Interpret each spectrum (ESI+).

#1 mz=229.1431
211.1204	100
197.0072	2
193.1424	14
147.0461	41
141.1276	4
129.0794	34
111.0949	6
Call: The ion is C12H21O4+. A better scan would help confirm this. Much of the strong signal is not assigned to this ion. RT = 0.5 min

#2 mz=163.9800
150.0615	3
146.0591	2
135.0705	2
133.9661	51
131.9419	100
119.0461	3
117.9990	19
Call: Reads as inorganic or metal-containing ion. A better scan would help confirm this. Confidence 0.78. RT = 0.5 min

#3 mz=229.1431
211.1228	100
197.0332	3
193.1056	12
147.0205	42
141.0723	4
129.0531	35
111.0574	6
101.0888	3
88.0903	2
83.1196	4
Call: Ion formula probably C12H21O4+. A better scan would help confirm this. Much of the strong signal is not assigned to this ion. RT = 0.5 min

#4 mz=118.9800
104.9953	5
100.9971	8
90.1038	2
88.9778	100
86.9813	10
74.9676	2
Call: Reads as inorganic or metal-containing ion. A better scan would help confirm this. Confidence 0.78. RT = 0.5 min

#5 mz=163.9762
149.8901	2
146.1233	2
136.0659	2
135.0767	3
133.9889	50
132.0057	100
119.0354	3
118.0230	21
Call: Reads as inorganic or metal-containing ion. A better scan would help confirm this. Confidence 0.73. RT = 0.5 min

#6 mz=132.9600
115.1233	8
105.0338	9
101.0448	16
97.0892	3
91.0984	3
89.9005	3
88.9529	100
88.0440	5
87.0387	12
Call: Reads as inorganic or metal-containing ion. A better scan would help confirm this. Confidence 0.78. RT = 0.5 min

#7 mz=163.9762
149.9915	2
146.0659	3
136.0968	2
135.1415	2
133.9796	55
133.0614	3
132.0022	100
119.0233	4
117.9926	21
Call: Reads as inorganic or metal-containing ion. A better scan would help confirm this. Confidence 0.77. RT = 0.5 min

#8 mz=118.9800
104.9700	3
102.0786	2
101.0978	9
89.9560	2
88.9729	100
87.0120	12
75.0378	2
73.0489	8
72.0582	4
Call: Reads as inorganic or metal-containing ion. A better scan would help confirm this. Confidence 0.78. RT = 0.5 min

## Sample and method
Mass spectrometer: LTQ Orbitrap Velos (Thermo Scientific)
Preparation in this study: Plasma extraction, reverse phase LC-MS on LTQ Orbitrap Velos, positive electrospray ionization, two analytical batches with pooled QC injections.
Run type: pooled QC
Data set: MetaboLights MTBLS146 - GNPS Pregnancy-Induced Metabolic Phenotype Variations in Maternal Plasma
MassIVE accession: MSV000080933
